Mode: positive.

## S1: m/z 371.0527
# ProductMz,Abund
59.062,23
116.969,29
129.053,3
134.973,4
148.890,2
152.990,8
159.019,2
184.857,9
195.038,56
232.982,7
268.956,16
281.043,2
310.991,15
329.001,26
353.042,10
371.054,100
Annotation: Likely metal adduct ion. Confidence 0.78. tR 206 s.

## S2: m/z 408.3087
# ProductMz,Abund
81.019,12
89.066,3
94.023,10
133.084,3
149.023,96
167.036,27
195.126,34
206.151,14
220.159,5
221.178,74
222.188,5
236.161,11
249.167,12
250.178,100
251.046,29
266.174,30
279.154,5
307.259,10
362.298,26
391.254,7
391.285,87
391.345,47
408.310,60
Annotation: Composition C24H42NO4+; not identified further. Class: Benzene and substituted derivatives. Confidence 0.99. tR 206 s.
Assigned peaks: 81.019 CH5O4+; 149.023 C8H5O3+; 195.126 C11H17NO2+•; 221.178 C14H23NO+•; 266.174 C15H24NO3+; 391.285 C24H39O4+ (NH3 lost); 408.310 C24H42NO4+ precursor

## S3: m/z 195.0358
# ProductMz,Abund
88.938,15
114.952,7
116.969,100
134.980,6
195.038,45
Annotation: Likely inorganic or metal-containing ion. Confidence 0.80. tR 218 s.

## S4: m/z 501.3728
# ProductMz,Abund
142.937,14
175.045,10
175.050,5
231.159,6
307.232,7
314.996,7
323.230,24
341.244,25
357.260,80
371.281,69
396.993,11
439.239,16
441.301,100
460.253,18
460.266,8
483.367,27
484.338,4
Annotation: Tentative composition C26H54NaO7+. This ion alone may not settle the call. tR 234 s.

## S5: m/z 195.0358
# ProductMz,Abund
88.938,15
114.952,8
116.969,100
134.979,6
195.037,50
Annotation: Likely inorganic or metal-containing ion. Confidence 0.80. tR 244 s.

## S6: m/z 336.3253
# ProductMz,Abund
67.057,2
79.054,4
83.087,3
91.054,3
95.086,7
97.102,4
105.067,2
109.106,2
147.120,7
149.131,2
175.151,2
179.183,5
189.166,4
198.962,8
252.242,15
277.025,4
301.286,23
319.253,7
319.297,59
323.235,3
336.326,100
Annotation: Composition C22H42NO+; not identified further. A better scan would help confirm this. tR 249 s.

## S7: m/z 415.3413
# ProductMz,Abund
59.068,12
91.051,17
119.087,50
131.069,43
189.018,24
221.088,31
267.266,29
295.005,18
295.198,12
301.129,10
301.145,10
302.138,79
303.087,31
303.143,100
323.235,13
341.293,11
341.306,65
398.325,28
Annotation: Tentative composition C24H47O5+. A better scan would help confirm this. tR 251 s.

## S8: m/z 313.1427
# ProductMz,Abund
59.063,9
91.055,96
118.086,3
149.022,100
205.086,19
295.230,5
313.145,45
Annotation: Likely Benzyl butyl phthalate, CCCCOC(=O)c1ccccc1C(=O)OCc1ccccc1 or a close isomer (C19H20O4, [M+H]+). Confidence 0.81. tR 255 s.
Assigned peaks: 91.055 C7H7+; 149.022 C8H5O3+; 205.086 C12H13O3+; 313.145 C19H21O4+ precursor
Structure candidates for C19H20O4 [M+H]+, most likely first: Benzyl butyl phthalate, CCCCOC(=O)c1ccccc1C(=O)OCc1ccccc1 (46%); other (54%)

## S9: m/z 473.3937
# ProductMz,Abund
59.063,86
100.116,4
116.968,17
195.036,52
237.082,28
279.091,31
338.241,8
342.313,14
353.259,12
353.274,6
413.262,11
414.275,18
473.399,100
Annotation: Composition C26H53N2O5+; not identified further. This ion alone may not settle the call. tR 258 s.

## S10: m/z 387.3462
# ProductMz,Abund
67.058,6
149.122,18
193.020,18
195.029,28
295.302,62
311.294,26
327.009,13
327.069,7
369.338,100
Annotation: Tentatively the lipid MG 20:0 (C23H46O4, [M+H]+). Confidence 0.56. tR 275 s.
Assigned peaks: 295.302 C20H39O+ (C3H8O3 lost); 311.294 C20H39O2+ (C3H8O2 lost); 369.338 C23H45O3+ (H2O lost)

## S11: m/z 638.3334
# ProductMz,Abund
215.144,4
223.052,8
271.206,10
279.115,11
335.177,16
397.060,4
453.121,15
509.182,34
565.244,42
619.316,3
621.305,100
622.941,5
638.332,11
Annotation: Tentative composition C33H54NO7P2+. tR 287 s.

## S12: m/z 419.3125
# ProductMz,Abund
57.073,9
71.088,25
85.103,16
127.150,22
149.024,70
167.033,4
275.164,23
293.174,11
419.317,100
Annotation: Tentatively Diisononyl phthalate, CC(C)CCCCCCOC(=O)c1ccccc1C(=O)OCCCCCCC(C)C or a related isomer (C26H42O4, [M+H]+). Confidence 0.60. tR 288 s.
Assigned peaks: 149.024 C8H5O3+; 167.033 C8H7O4+; 275.164 C17H23O3+; 293.174 C17H25O4+; 419.317 C26H43O4+ precursor
Structure candidates for C26H42O4 [M+H]+, most likely first: Diisononyl phthalate, CC(C)CCCCCCOC(=O)c1ccccc1C(=O)OCCCCCCC(C)C (60%); Bis(3,5,5-trimethylhexyl) phthalate, CC(CCOC(=O)c1ccccc1C(=O)OCCC(C)CC(C)(C)C)CC(C)(C)C (8%); other (32%)

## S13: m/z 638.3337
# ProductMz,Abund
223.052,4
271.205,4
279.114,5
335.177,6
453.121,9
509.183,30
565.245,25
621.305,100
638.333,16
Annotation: Tentative composition C33H54NO7P2+. tR 297 s.

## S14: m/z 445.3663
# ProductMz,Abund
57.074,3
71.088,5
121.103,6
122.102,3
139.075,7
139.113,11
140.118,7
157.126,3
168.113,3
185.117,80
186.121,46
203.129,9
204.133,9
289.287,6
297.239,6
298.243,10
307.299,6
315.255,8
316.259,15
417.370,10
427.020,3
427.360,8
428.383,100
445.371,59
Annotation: Composition C29H49O3+; not identified further. A better scan would help confirm this. Much of the strong signal is not assigned to this ion. tR 346 s.

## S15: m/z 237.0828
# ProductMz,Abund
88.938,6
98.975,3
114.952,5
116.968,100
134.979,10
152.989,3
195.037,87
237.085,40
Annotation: Probably not a sample metabolite as such: calcium adduct ion, CaC8H21O3S+. Confidence 0.93. tR 349 s.

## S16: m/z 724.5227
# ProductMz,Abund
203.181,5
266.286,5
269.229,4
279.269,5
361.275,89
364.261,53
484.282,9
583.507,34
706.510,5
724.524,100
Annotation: Tentatively the lipid PE O-36:5 (C41H74NO7P, [M+H]+). Confidence 0.59. tR 403 s.
Assigned peaks: 203.181 C15H23+; 266.286 C18H36N+; 279.269 C19H35O+; 361.275 C23H37O3+; 484.282 C25H43NO6P+; 583.507 C39H67O3+; 724.524 C41H75NO7P+ precursor

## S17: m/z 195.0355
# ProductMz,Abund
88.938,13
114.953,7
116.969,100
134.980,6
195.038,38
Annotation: Likely inorganic or metal-containing ion. Confidence 0.80. tR 464 s.

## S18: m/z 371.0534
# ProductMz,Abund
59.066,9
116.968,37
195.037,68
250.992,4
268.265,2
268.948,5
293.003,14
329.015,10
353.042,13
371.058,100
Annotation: Likely metal adduct ion. A better scan would help confirm this. Confidence 0.73. tR 466 s.

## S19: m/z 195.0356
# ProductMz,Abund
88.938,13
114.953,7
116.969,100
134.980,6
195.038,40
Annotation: Likely inorganic or metal-containing ion. Confidence 0.80. tR 476 s.

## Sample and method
Source: Homo sapiens
Sample: clinical group: bipolar disorder; method: positive mode QTOF; material: fasted plasma
Project: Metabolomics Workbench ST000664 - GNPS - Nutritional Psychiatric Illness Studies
